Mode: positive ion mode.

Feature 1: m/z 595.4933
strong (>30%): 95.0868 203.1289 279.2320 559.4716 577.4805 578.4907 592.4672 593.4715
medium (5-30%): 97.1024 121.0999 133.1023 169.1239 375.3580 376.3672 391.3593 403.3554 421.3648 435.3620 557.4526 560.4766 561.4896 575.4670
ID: Best ion formula, uncertain: C36H67O6+. Eluted at 11.3 min.

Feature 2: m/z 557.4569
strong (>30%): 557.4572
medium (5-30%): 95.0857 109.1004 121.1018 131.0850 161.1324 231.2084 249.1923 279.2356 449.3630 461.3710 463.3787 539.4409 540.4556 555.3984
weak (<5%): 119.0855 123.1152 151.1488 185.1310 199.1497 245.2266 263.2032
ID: Best ion formula, uncertain: C36H61O4+. Eluted at 10.9 min.

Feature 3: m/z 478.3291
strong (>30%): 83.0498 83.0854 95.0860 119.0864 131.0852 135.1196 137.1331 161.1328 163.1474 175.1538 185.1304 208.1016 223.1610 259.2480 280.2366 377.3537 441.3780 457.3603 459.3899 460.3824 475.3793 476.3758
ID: Best ion formula, uncertain: C24H49NO6P+. This scan alone may not settle the call. Eluted at 11.3 min.

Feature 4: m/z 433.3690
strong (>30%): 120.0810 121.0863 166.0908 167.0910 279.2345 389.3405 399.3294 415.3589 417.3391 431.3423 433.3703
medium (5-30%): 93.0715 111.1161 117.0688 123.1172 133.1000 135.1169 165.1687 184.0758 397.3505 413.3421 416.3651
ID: Neutral losses: H2O to 415.3589, 2 H2O to 397.3505. By mass alone: 135.1169 C10H15+, 123.1172 C9H15+, 120.0810 C8H10N+. Eluted at 10.7 min.

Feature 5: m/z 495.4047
strong (>30%): 83.0856 [C6H11+] 95.0860 [C7H11+] 121.1006 161.1330 [C12H17+] 179.1437 [C12H19O+] 431.3898 [C29H51O2+ (loss of CH2O2 + H2O)] 441.3755 [C30H49O2+ (loss of 3 H2O)] 442.3748 459.3829 [C30H51O3+ (loss of 2 H2O)] 477.3910 478.3988 493.3829
medium (5-30%): 97.1015 [C7H13+] 121.0633 129.0538 133.1045 163.1470 173.1318 184.0763 317.2487 361.3112 [C24H41O2+ (loss of C6H14O3)] 492.3787
ID: Best ion formula, uncertain: C30H55O5+. This scan alone may not settle the call. Estimated probability 0.86. Eluted at 10.9 min.

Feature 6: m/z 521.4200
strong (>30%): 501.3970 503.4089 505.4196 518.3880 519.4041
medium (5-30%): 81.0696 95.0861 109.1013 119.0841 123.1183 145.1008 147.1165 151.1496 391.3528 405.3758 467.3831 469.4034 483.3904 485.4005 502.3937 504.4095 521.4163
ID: Best ion formula, uncertain: C32H57O5+. This scan alone may not settle the call. Eluted at 11.1 min.

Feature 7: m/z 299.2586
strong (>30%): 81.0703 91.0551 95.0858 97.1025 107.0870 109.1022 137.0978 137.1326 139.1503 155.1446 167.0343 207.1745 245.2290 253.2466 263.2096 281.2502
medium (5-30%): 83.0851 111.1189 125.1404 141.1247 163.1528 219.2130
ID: By mass alone: 155.1446 C10H19O+, 137.1326 C10H17+, 109.1022 C8H13+, 97.1025 C7H13+, 95.0858 C7H11+, 91.0551 C7H7+, 83.0851 C6H11+, 81.0703 C6H9+. Eluted at 11.0 min.

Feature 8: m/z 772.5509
strong (>30%): 184.0739 [C5H15NO4P+]
medium (5-30%): 185.0786 754.5391 [C42H77NO8P+ (loss of H2O)] 770.5693
weak (<5%): 124.9995 [C2H6O4P+] 755.5425 772.5591 [C42H79NO9P+ (precursor)]
ID: A weak lead: PC 34:3;O, C42H78NO9P, [M+H]+. This scan alone may not settle the call. Estimated probability 0.63. Eluted at 11.1 min.

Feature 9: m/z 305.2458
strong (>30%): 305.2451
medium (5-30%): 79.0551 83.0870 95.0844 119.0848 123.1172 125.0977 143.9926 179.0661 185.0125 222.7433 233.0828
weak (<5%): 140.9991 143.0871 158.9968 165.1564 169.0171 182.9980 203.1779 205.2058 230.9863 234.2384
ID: Ion formula C18H34NaO2+; adduct and structure open. Another ion of the same compound would help confirm this. Eluted at 10.8 min.

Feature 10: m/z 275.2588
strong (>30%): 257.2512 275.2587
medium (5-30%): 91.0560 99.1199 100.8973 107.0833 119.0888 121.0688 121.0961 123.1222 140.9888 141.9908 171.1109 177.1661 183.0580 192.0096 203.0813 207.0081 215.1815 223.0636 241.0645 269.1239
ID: Best ion formula, uncertain: C16H35O3+. Much of the strong signal is not assigned to this ion. Eluted at 10.6 min.

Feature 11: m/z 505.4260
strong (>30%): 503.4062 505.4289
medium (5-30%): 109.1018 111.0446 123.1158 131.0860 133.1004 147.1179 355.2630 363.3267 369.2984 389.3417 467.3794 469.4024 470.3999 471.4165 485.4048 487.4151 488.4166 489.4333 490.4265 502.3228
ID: Best ion formula, uncertain: C32H57O4+. This scan alone may not settle the call. Eluted at 11.2 min.

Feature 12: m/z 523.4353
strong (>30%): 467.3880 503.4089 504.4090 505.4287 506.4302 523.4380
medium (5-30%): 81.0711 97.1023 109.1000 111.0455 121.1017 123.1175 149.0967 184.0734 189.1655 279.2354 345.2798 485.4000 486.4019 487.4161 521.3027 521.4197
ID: Best ion formula, uncertain: C32H59O5+. Eluted at 10.9 min.

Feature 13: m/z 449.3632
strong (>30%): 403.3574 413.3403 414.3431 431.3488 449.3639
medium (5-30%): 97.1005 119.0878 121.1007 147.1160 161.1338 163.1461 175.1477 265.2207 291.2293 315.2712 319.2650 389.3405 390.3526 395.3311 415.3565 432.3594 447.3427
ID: Ion formula C28H49O4+; adduct and structure open. This scan alone may not settle the call. Eluted at 10.9 min.

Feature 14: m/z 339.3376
strong (>30%): 339.3375 [C21H43N2O+ (precursor)]
medium (5-30%): 214.2537 [C14H32N+ (loss of C7H11NO)] 257.2594 [C15H33N2O+ (loss of C6H10)]
weak (<5%): 83.0868 [C6H11+] 85.1023 [C6H13+] 100.1153 130.9784 184.0764 185.0124 189.0047 191.0061 199.0289 203.0251 205.0159 258.2366 258.2667 262.2565 263.2570 278.1534 308.1876 312.1147 337.1367
ID: Best ion formula, uncertain: C21H43N2O+. This scan alone may not settle the call. Estimated probability 0.72. Eluted at 10.8 min.
Possible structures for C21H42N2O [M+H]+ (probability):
0.27 1-cyclohexyl-3-tetradecylurea, CCCCCCCCCCCCCCNC(=O)NC1CCCCC1
0.73 other

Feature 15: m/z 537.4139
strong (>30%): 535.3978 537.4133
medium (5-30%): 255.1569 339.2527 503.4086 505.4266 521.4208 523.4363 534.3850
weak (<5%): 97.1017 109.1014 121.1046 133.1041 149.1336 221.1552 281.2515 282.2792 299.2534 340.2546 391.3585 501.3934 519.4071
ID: Best ion formula, uncertain: C30H58NaO6+. This scan alone may not settle the call. Eluted at 10.8 min.

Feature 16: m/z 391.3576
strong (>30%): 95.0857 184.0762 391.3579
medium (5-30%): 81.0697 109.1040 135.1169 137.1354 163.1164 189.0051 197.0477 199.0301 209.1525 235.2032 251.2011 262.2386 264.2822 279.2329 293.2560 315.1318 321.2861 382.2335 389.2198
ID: By mass alone: 135.1169 C10H15+, 95.0857 C7H11+, 81.0697 C6H9+. Eluted at 11.2 min.

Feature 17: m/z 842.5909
strong (>30%): 184.0740 [C5H15NO4P+]
medium (5-30%): 124.9997 [C2H6O4P+] 806.5695 [C46H81NO8P+ (loss of 2 H2O)] 824.5820 [C46H83NO9P+ (loss of H2O)] 825.5836 826.5867
weak (<5%): 185.0779 807.5683 808.5876 840.5677 842.5879 [C46H85NO10P+ (precursor)]
ID: Likely the lipid PC 38:4;O2 (C46H84NO10P, [M+H]+). Estimated probability 0.75. Eluted at 11.3 min.

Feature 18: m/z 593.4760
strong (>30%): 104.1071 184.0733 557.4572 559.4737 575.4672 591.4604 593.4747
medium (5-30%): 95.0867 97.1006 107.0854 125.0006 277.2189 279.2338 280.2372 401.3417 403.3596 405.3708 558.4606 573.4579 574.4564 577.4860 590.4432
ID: Neutral losses: H2O to 575.4672, 2 H2O to 557.4572. By mass alone: 107.0854 C8H11+, 104.1071 C5H14NO+, 97.1006 C7H13+, 95.0867 C7H11+. Eluted at 11.2 min.

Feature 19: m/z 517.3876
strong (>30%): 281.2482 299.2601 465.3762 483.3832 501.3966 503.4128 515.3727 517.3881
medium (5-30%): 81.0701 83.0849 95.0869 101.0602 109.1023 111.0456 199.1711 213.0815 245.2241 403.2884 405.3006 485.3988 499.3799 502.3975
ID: Best ion formula, uncertain: C32H53O5+. This scan alone may not settle the call. Eluted at 10.5 min.

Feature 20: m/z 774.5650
strong (>30%): 184.0738 [C5H15NO4P+]
medium (5-30%): 124.9999 [C2H6O4P+] 185.0765 756.5544 [C42H79NO8P+ (loss of H2O)] 757.5579 770.5692
weak (<5%): 771.5694
ID: C42H81NO9P+; most likely C42H80NO9P as [M+H]+. No structure assigned. Estimated probability 0.96. Eluted at 11.2 min.

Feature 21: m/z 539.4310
strong (>30%): 391.3579 [C26H47O2+ (loss of C6H12O4)] 503.4102 [C32H55O4+ (loss of 2 H2O)] 521.4205 [C32H57O5+ (loss of H2O)] 522.4250 537.4127
medium (5-30%): 81.0707 [C6H9+] 83.0862 [C6H11+] 95.0855 [C7H11+] 97.1019 [C7H13+] 101.0605 [C5H9O2+] 111.0449 [C6H7O2+] 129.0557 [C6H9O3+] 223.1690 [C14H23O2+] 343.2622 379.2871 [C23H39O4+ (loss of C9H20O2)] 392.3602 467.3897 [C32H51O2+ (loss of H8O4)] 485.3996 [C32H53O3+ (loss of 3 H2O)] 504.4170 [C32H56O4+•] 519.4031 523.4275 537.3535
ID: Ion formula C32H59O6+; adduct and structure open. This scan alone may not settle the call. Estimated probability 0.93. Eluted at 10.5 min.

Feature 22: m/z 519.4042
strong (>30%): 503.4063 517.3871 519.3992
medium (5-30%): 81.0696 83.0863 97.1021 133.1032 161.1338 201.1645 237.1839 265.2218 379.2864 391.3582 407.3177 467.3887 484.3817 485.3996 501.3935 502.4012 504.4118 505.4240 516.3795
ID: Best ion formula, uncertain: C32H55O5+. This scan alone may not settle the call. Eluted at 11.0 min.

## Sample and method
Source: Homo sapiens
Instrument: maXis 4G
Preparation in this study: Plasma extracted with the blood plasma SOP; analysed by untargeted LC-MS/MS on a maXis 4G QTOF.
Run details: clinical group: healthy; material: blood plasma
Data set: Nobel twin study blood plasma
Accession: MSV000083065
